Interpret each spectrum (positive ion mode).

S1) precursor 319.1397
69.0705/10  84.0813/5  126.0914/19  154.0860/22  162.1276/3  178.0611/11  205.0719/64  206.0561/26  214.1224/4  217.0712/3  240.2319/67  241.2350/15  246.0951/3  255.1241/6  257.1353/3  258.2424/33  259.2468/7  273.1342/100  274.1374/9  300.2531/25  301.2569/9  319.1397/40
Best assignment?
Mass differences fit CH2O2 to 273.1342. Small ions: 126.0914 C7H12NO+, 84.0813 C5H10N+, 69.0705 C5H9+. No confident formula. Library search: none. Elutes at 8.2 min.

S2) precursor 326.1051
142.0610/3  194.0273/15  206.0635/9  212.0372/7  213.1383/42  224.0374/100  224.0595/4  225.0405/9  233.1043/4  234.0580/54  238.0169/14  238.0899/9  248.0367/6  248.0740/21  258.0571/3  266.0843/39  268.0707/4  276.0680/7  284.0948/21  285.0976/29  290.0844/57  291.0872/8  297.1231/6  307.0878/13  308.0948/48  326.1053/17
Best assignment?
Likely formula C15H19NO5S ([M+H]+, ion C15H20NO5S+). Elutes at 8.2 min.
Fragment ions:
- 326.1053 precursor
- 308.0948 C15H18NO4S+
- 307.0878 C15H17NO4S+•
- 290.0844 C15H16NO3S+
- 284.0948 C13H18NO4S+
- 276.0680 C14H14NO3S+
- 266.0843 C13H16NO3S+
- 248.0740 C13H14NO2S+
- 248.0367 C12H10NO3S+
- 238.0899 C12H16NO2S+
- 238.0169 C10H8NO4S+
- 234.0580 C12H12NO2S+
- 224.0374 C10H10NO3S+
- 212.0372 C9H10NO3S+
- 206.0635 C11H12NOS+
- 194.0273 C9H8NO2S+

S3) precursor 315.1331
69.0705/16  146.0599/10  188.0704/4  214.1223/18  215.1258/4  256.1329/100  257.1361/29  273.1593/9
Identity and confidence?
Ranked ion formulas (unconfirmed): C17H19N2O4+, score 0.61. If right, neutral C17H18N2O4, [M+H]+. Under C17H19N2O4+: main product ions: 256.1329 C16H18NO2+, 214.1223 C14H16NO+, 188.0704 C11H10NO2+, 146.0599 C9H8NO+, 69.0705 C5H9+. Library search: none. Elutes at 8.2 min.

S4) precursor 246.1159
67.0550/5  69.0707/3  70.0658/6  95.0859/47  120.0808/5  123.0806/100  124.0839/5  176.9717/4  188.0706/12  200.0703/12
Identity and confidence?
Best ion formula, uncertain: C11H20NO3S+. Elutes at 8.2 min.
Fragment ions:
- 123.0806 C8H11O+
- 120.0808 C8H10N+
- 95.0859 C7H11+
- 70.0658 C4H8N+
- 67.0550 C5H7+

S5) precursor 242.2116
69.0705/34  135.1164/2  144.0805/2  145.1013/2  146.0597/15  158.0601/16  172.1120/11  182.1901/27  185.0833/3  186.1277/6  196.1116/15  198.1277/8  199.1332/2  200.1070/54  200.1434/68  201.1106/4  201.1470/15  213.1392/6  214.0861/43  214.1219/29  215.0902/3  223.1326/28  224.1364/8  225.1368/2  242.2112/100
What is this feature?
Likely formula C14H27NO2 ([M+H]+, ion C14H28NO2+). Elutes at 8.2 min.

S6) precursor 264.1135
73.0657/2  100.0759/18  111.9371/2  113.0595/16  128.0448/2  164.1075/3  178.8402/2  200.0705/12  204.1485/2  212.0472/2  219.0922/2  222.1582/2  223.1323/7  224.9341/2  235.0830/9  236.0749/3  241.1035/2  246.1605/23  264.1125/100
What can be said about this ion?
Small ions: 100.0759 C5H10NO+, 73.0657 C4H9O+. No confident formula. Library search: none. Elutes at 8.2 min.

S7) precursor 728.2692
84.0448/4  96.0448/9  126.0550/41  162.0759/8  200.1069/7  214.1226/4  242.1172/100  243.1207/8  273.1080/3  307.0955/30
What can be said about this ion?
Small ions: 126.0550 C6H8NO2+, 96.0448 C5H6NO+. No confident formula. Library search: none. Elutes at 8.2 min.

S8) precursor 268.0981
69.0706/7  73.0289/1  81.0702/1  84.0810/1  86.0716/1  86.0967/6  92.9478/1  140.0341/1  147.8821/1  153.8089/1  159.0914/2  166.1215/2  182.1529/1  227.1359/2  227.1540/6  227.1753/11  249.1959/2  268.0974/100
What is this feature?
Best ion formula, uncertain: C11H19NNaO3S+. Another ion of the same compound would help confirm this. Elutes at 8.2 min.

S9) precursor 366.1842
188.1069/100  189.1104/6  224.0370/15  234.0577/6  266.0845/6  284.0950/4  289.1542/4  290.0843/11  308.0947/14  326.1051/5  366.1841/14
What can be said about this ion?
Ranked ion formulas (unconfirmed): C18H28N3O3S+, score 0.49. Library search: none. Elutes at 8.2 min.

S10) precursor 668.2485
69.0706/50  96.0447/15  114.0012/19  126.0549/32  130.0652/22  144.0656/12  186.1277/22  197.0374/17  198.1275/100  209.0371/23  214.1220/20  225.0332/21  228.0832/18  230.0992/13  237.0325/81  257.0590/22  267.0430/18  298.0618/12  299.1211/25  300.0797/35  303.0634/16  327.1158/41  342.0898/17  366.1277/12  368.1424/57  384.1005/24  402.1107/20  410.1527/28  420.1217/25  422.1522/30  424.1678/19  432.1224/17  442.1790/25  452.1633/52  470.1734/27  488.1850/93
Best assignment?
Mass differences fit C6H12O6 to 488.1850. Small ions: 144.0656 C6H10NO3+, 130.0652 C9H8N+, 96.0447 C5H6NO+, 69.0706 C5H9+. Ranked ion formulas (unconfirmed): C38H38NO10+, score 0.27. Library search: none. Elutes at 8.2 min.

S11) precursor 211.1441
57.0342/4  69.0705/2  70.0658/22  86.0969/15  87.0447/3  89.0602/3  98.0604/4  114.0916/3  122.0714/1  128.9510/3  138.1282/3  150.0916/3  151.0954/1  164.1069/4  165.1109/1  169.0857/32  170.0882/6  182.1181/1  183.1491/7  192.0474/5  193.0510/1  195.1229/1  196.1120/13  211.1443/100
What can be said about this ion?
Ion formula C11H19N2O2+; adduct and structure open. Elutes at 8.2 min.
Fragment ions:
- 211.1443 precursor
- 183.1491 C10H19N2O+
- 164.1069 C10H14NO+
- 150.0916 C9H12NO+
- 138.1282 C9H16N+
- 114.0916 C6H12NO+
- 98.0604 C5H8NO+
- 87.0447 C4H7O2+
- 86.0969 C5H12N+
- 70.0658 C4H8N+
- 69.0705 C5H9+
- 57.0342 C3H5O+

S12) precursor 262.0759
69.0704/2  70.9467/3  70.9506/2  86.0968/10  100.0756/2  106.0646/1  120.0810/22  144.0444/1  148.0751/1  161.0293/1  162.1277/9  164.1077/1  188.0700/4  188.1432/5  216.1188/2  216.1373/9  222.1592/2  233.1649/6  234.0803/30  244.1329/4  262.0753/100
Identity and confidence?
Mass differences fit CO to 234.0803. Small ions: 120.0810 C8H10N+, 86.0968 C5H12N+, 69.0704 C5H9+. Ranked ion formulas (unconfirmed): C12H18Cl2NO+, score 0.36. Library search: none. Elutes at 8.2 min.

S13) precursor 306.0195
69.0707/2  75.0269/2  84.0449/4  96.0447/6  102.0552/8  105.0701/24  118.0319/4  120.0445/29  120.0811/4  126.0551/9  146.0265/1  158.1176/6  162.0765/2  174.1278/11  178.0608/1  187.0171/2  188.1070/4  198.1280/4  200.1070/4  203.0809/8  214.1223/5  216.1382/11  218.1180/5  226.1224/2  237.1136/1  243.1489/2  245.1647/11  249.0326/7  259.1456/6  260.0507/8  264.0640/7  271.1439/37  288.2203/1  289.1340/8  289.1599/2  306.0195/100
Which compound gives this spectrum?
Small ions: 105.0701 C8H9+, 102.0552 C4H8NO2+, 96.0447 C5H6NO+, 84.0449 C4H6NO+. No confident formula. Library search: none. Elutes at 8.2 min.

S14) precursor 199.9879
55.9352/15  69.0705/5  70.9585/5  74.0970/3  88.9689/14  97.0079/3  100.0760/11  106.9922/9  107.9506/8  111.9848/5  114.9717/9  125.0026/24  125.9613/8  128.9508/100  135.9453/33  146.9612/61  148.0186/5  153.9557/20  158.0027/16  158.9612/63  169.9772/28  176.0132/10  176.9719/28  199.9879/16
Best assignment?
Reads as inorganic or metal-containing ion. Elutes at 8.3 min.

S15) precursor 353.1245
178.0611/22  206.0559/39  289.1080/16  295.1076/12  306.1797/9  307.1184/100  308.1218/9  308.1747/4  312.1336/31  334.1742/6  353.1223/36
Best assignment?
Likely formula C18H16N4O4 ([M+H]+, ion C18H17N4O4+). Elutes at 8.3 min.
Fragment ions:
- 353.1223 precursor
- 307.1184 C17H15N4O2+
- 295.1076 C17H15N2O3+
- 289.1080 C17H13N4O+
- 206.0559 C9H8N3O3+
- 178.0611 C8H8N3O2+

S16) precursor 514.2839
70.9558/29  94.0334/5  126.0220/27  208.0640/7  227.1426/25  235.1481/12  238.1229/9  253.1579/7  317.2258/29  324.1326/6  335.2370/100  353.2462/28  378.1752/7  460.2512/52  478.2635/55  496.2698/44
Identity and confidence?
Likely formula C26H43NO7S ([M+H]+, ion C26H44NO7S+). Elutes at 8.3 min.
Chance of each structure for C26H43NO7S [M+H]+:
- 38% 7-oxo-taurodeoxycholate, CC(CCC(=O)NCCS(=O)(=O)O)C1CCC2C3C(=O)CC4CC(O)CCC4(C)C3CC(O)C12C
- 4% CC(CCC(=O)NCCS(=O)(=O)O)C1CCC23C4C(CC(O)C12C)C1(C)CCC(O)CC1CC43O
- 58% not listed
Fragment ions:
- 496.2698 C26H42NO6S+
- 478.2635 C26H40NO5S+
- 460.2512 C26H38NO4S+
- 353.2462 C24H33O2+
- 335.2370 C24H31O+
- 317.2258 C24H29+
- 253.1579 C18H21O+
- 238.1229 C16H16NO+
- 235.1481 C18H19+
- 227.1426 C16H19O+
- 208.0640 C7H14NO4S+
- 126.0220 C2H8NO3S+

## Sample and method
Organisms in the study include: Maribacter ulvicola strain DSM 15366, Algoriphagus sp. PR1, Zobellia uliginosa, Labrenzia sp. 011
Study design: Marine bacteria were cultured in marine broth and extracted by solid-phase extraction with stepwise methanol elution (20, 50, 100%). The data are for metabolite profiling of the extracts, with no defined comparison.
Preparation in this study: Cultures in marine broth; SPE extraction eluted with 20, 50 and 100% methanol; analysed by high-resolution ESI LC-MS/MS.
Medium: marine broth
Extract: SPE with methanol steps (20, 50, 100%)
Data set: SPE extracts of four marine bacteria cultured in marine broth
